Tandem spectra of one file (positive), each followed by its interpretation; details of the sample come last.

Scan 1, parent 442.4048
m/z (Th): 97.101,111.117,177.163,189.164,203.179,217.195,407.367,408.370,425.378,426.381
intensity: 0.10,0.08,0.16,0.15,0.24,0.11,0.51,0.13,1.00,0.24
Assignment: C30H52NO+; most likely C30H48O as [M+NH4]+. No structure assigned. A better scan would help confirm this. (p = 0.75). It comes off at 1067 s.
Peaks: m/z 97.101 C7H13+; m/z 111.117 C8H15+; m/z 177.163 C13H21+; m/z 189.164 C14H21+; m/z 217.195 C16H25+; m/z 407.367 C30H47+ (H2O + NH3 lost); m/z 425.378 C30H49O+ (NH3 lost)

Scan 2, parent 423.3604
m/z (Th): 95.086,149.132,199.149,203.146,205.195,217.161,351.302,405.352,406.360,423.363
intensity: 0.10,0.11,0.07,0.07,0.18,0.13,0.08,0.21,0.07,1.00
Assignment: The ion is C30H47O+. May be an in-source fragment. It comes off at 1034 s.

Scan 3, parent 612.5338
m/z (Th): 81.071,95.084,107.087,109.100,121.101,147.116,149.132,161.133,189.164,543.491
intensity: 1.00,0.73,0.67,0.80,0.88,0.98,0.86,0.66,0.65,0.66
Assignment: C40H70NO3+; most likely C40H66O3 as [M+NH4]+. No structure assigned. (p = 0.80). It comes off at 1057 s.
Peaks: m/z 81.071 C6H9+; m/z 189.164 C14H21+

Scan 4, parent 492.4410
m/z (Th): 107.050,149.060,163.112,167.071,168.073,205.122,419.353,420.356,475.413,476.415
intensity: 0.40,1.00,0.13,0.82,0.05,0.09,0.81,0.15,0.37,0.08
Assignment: Tentatively octadecyl 3-(3-tert-butyl-4-hydroxyphenyl)propanoate, CCCCCCCCCCCCCCCCCCOC(=O)CCc1ccc(O)c(C(C)(C)C)c1 or a related isomer (C31H54O3, [M+NH4]+). (p = 0.68). It comes off at 1080 s.
Chance of each structure for C31H54O3 [M+NH4]+: octadecyl 3-(3-tert-butyl-4-hydroxyphenyl)propanoate, CCCCCCCCCCCCCCCCCCOC(=O)CCc1ccc(O)c(C(C)(C)C)c1: 68%; tetradecyl 3-(3,5-ditert-butyl-4-hydroxyphenyl)propanoate, CCCCCCCCCCCCCCOC(=O)CCc1cc(C(C)(C)C)c(O)c(C(C)(C)C)c1: 4%; not listed: 28%
Peaks: m/z 107.050 C7H7O+; m/z 149.060 C9H9O2+; m/z 163.112 C11H15O+; m/z 167.071 C9H11O3+; m/z 205.122 C13H17O2+; m/z 419.353 C27H47O3+ (C4H11N lost); m/z 475.413 C31H55O3+ (NH3 lost)

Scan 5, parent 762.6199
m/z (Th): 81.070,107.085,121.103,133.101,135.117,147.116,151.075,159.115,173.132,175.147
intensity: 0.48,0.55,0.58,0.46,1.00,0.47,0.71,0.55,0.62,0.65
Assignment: Fragments with one fitting formula: 173.132 C13H17+, 107.085 C8H11+, 81.070 C6H9+. No confident formula. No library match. It comes off at 1044 s.

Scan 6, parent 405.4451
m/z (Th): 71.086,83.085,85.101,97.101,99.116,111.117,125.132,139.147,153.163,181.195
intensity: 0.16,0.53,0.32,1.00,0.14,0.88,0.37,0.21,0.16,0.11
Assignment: Best ion formula, uncertain: C29H57+. (p = 0.65). It comes off at 1069 s.
Peaks: m/z 71.086 C5H11+; m/z 83.085 C6H11+; m/z 85.101 C6H13+; m/z 97.101 C7H13+; m/z 99.116 C7H15+; m/z 111.117 C8H15+; m/z 125.132 C9H17+; m/z 153.163 C11H21+; m/z 181.195 C13H25+

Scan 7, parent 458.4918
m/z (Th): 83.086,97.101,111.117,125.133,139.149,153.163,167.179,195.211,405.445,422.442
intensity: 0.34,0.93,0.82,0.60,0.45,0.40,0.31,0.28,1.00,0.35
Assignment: Best ion formula, uncertain: C29H64NO2+. (p = 0.65). It comes off at 1065 s.
Peaks: m/z 83.086 C6H11+; m/z 97.101 C7H13+; m/z 111.117 C8H15+; m/z 125.133 C9H17+; m/z 139.149 C10H19+; m/z 153.163 C11H21+; m/z 167.179 C12H23+; m/z 195.211 C14H27+; m/z 405.445 C29H57+ (2 H2O + NH3 lost)

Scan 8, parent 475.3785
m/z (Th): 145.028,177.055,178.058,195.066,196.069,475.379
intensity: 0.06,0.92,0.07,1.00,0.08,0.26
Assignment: Tentatively icosyl (E)-3-(4-hydroxy-3-methoxyphenyl)prop-2-enoate, CCCCCCCCCCCCCCCCCCCCOC(=O)C=Cc1ccc(O)c(OC)c1 or a related isomer (C30H50O4, [M+H]+). (p = 0.66). It comes off at 1068 s.
Chance of each structure for C30H50O4 [M+H]+: icosyl (E)-3-(4-hydroxy-3-methoxyphenyl)prop-2-enoate, CCCCCCCCCCCCCCCCCCCCOC(=O)C=Cc1ccc(O)c(OC)c1: 66%; not listed: 34%
Peaks: m/z 145.028 C9H5O2+; m/z 177.055 C10H9O3+; m/z 195.066 C10H11O4+; m/z 475.379 precursor

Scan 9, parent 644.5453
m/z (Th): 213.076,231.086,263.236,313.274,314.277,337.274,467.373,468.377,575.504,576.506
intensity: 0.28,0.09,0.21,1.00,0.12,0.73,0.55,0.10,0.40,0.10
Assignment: Best ion formula, uncertain: C37H74NO7+. It comes off at 1048 s.
Peaks: m/z 213.076 C10H13O5+; m/z 231.086 C10H15O6+; m/z 263.236 C18H31O+; m/z 313.274 C19H37O3+; m/z 337.274 C21H37O3+

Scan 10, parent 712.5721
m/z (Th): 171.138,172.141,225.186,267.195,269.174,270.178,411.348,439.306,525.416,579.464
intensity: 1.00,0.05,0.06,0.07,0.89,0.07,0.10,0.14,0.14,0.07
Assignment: C41H78NO8+; most likely C41H74O8 as [M+NH4]+. No structure assigned. (p = 0.89). It comes off at 1072 s.
Peaks: m/z 171.138 C10H19O2+; m/z 225.186 C14H25O2+; m/z 267.195 C16H27O3+; m/z 269.174 C15H25O4+; m/z 411.348 C25H47O4+; m/z 439.306 C25H43O6+; m/z 525.416 C31H57O6+

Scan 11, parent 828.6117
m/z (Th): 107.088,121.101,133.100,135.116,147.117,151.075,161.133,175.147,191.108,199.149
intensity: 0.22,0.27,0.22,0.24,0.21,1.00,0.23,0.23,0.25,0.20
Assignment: No confident formula. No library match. It comes off at 1055 s.

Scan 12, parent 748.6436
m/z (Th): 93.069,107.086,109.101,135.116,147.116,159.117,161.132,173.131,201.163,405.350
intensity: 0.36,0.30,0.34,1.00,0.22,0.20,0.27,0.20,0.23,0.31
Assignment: C46H86NO6+; most likely C46H82O6 as [M+NH4]+. No structure assigned. (p = 0.77). It comes off at 1073 s.
Peaks: m/z 93.069 C7H9+; m/z 107.086 C8H11+; m/z 109.101 C8H13+; m/z 201.163 C15H21+; m/z 405.350 C30H45+

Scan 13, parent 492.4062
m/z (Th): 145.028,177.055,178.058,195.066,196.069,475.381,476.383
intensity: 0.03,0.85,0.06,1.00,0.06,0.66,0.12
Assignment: Tentatively icosyl (E)-3-(4-hydroxy-3-methoxyphenyl)prop-2-enoate, CCCCCCCCCCCCCCCCCCCCOC(=O)C=Cc1ccc(O)c(OC)c1 or a related isomer (C30H50O4, [M+NH4]+). (p = 0.65). It comes off at 1076 s.
Chance of each structure for C30H50O4 [M+NH4]+: icosyl (E)-3-(4-hydroxy-3-methoxyphenyl)prop-2-enoate, CCCCCCCCCCCCCCCCCCCCOC(=O)C=Cc1ccc(O)c(OC)c1: 65%; not listed: 35%
Peaks: m/z 177.055 C10H9O3+; m/z 195.066 C10H11O4+

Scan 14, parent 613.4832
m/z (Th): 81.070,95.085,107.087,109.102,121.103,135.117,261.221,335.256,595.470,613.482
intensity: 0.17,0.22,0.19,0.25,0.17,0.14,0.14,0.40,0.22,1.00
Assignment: The ion is C39H65O5+. A better scan would help confirm this. It comes off at 1052 s.

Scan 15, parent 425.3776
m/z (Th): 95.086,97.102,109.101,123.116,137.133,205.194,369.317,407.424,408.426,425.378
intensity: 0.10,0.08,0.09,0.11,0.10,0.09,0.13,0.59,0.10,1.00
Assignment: The ion is C30H49O+. It comes off at 1060 s.

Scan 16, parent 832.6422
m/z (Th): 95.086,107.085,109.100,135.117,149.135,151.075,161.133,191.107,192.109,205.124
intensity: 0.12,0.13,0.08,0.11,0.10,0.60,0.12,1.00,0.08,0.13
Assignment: Fragments with one fitting formula: 107.085 C8H11+. No confident formula. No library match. It comes off at 1071 s.

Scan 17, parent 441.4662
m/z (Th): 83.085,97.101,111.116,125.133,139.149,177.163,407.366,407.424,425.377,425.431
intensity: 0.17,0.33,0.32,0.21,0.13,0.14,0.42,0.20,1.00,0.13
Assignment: Fragments with one fitting formula: 139.149 C10H19+, 125.133 C9H17+, 111.116 C8H15+, 97.101 C7H13+, 83.085 C6H11+. No confident formula. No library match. It comes off at 1069 s.

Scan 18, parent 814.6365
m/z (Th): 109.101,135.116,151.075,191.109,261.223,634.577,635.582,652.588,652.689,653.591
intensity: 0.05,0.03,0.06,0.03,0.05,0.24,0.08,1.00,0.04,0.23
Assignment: A weak lead: HexCer 40:2;O4, C46H87NO10, [M+H]+. (p = 0.62). It comes off at 1032 s.
Peaks: m/z 109.101 C8H13+; m/z 151.075 C9H11O2+; m/z 634.577 C40H76NO4+; m/z 652.588 C40H78NO5+

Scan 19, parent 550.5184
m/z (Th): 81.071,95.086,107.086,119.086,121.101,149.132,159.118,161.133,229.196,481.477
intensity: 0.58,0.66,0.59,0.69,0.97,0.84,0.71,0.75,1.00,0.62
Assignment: Fragments with one fitting formula: 107.086 C8H11+, 95.086 C7H11+. No confident formula. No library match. It comes off at 1053 s.

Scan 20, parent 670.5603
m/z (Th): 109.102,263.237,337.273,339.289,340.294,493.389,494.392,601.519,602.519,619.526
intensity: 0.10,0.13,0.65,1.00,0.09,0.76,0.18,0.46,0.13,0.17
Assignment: Best ion formula, uncertain: C39H76NO7+. It comes off at 1059 s.
Peaks: m/z 109.102 C8H13+; m/z 263.237 C18H31O+; m/z 337.273 C21H37O3+; m/z 339.289 C21H39O3+

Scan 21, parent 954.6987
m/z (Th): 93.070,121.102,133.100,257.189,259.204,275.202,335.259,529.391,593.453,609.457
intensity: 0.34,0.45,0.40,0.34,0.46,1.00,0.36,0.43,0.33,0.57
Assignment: Fragments with one fitting formula: 93.070 C7H9+. No confident formula. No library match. It comes off at 1056 s.

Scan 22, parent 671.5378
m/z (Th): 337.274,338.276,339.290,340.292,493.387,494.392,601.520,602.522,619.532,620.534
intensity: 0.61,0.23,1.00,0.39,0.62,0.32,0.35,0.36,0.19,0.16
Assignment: No confident formula. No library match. It comes off at 1054 s.

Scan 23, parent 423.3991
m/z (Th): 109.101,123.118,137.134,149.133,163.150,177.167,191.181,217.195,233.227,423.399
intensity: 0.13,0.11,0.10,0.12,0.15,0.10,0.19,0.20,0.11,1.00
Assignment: Best ion formula, uncertain: C31H51+. It comes off at 1041 s.

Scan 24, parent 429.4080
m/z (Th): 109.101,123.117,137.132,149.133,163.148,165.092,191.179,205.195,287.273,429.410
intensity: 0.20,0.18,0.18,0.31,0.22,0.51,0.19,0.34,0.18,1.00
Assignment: C30H53O+; most likely C30H52O as [M+H]+. No structure assigned. (p = 0.93). It comes off at 1035 s.
Chance of each structure for C30H52O [M+H]+: Diplopterol, CC(C)(O)C1CCC2(C)C1CCC1(C)C2CCC2C3(C)CCCC(C)(C)C3CCC21C: 5%; Epifriedelanol, CC1C(O)CCC2C1(C)CCC1C2(C)CCC2(C)C3CC(C)(C)CCC3(C)CCC12C: 5%; CC1CCC2(C)CCC3(C)C(CCC4C5(C)C(O)CCC(C)(C)C5CCC43C)C2C1C: 4%; moretan-29-ol, CC(CO)C1CCC2(C)C1CCC1(C)C2CCC2C3(C)CCCC(C)(C)C3CCC21C: 4%; Tetrahymanol, CC1(C)CCCC2(C)C1CCC1(C)C2CCC2C3(C)CCC(O)C(C)(C)C3CCC21C: 3%; not listed: 79%
Peaks: m/z 109.101 C8H13+; m/z 137.132 C10H17+; m/z 191.179 C14H23+; m/z 205.195 C15H25+; m/z 287.273 C21H35+; m/z 429.410 precursor

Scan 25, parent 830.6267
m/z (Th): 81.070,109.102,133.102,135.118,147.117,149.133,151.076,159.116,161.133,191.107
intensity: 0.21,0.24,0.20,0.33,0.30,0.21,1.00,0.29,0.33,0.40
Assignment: Best ion formula, uncertain: C53H84NO6+. (p = 0.59). It comes off at 1038 s.
Peaks: m/z 81.070 C6H9+; m/z 109.102 C8H13+; m/z 151.076 C9H11O2+; m/z 191.107 C12H15O2+

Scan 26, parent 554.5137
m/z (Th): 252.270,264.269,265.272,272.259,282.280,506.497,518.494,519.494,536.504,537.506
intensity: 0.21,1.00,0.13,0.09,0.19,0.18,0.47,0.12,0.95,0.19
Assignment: A weak lead: Cer 34:1;O3, C34H67NO4, [M+H]+. (p = 0.50). It comes off at 1042 s.
Peaks: m/z 252.270 C17H34N+; m/z 264.269 C18H34N+; m/z 272.259 C16H34NO2+; m/z 282.280 C18H36NO+; m/z 518.494 C34H64NO2+ (2 H2O lost); m/z 536.504 C34H66NO3+ (H2O lost)

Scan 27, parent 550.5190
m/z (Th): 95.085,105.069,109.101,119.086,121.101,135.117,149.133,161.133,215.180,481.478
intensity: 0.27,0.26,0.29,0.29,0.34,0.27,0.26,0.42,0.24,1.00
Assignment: Tentative formulas, best first: C35H68NO3+ (91% of fragment height). If right, neutral C35H67NO3, [M+H]+. Under C35H68NO3+: main product ions: 215.180 C16H23+, 119.086 C9H11+, 109.101 C8H13+, 105.069 C8H9+, 95.085 C7H11+. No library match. It comes off at 1077 s.

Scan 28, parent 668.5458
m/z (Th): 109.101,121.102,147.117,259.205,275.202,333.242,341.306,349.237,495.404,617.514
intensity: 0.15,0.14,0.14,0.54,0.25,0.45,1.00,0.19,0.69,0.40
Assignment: Best ion formula, uncertain: C39H74NO7+. It comes off at 1037 s.
Peaks: m/z 109.101 C8H13+; m/z 259.205 C18H27O+; m/z 275.202 C18H27O2+; m/z 333.242 C21H33O3+; m/z 341.306 C21H41O3+; m/z 349.237 C21H33O4+; m/z 495.404 C30H55O5+

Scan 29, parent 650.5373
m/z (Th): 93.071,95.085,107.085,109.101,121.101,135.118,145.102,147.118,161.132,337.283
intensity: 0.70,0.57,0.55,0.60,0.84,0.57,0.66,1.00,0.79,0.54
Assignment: The ion is C39H72NO6+. Class: Glycerolipids. A better scan would help confirm this. (p = 0.92). It comes off at 1034 s.
Peaks: m/z 95.085 C7H11+; m/z 107.085 C8H11+; m/z 109.101 C8H13+; m/z 145.102 C11H13+

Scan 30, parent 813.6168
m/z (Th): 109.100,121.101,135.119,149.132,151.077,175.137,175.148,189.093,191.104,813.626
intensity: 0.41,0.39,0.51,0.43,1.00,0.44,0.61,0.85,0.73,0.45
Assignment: No confident formula. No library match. It comes off at 1071 s.

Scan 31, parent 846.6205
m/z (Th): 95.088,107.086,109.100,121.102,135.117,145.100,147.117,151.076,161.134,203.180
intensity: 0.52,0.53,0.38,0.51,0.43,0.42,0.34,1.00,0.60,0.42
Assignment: Fragments with one fitting formula: 151.076 C9H11O2+, 107.086 C8H11+. No confident formula. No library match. It comes off at 1054 s.

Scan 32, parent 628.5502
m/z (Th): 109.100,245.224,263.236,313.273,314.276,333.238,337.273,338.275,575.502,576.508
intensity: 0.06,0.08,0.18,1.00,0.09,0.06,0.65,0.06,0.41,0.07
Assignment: Best ion formula, uncertain: C37H74NO6+. It comes off at 1063 s.
Peaks: m/z 109.100 C8H13+; m/z 263.236 C18H31O+; m/z 313.273 C19H37O3+; m/z 337.273 C21H37O3+; m/z 575.502 C37H67O4+ (2 H2O + NH3 lost)

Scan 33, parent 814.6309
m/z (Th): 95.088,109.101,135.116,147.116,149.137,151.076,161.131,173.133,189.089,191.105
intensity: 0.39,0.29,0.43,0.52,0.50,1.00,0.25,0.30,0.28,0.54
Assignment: Fragments with one fitting formula: 173.133 C13H17+, 109.101 C8H13+. No confident formula. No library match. It comes off at 1059 s.

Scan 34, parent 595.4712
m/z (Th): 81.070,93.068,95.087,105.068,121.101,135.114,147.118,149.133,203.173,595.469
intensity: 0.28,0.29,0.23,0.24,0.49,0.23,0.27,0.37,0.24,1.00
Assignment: The ion is C39H63O4+. It comes off at 1052 s.

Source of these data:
Source given for the study: eudicotyledons
Instrument: Maxis II q-TOF
Study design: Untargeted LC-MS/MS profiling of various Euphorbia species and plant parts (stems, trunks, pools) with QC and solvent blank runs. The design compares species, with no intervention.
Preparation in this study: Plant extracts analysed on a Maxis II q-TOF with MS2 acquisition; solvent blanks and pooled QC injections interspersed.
Study: Various plant parts
Keywords: Euphorbia, LC-MS
MassIVE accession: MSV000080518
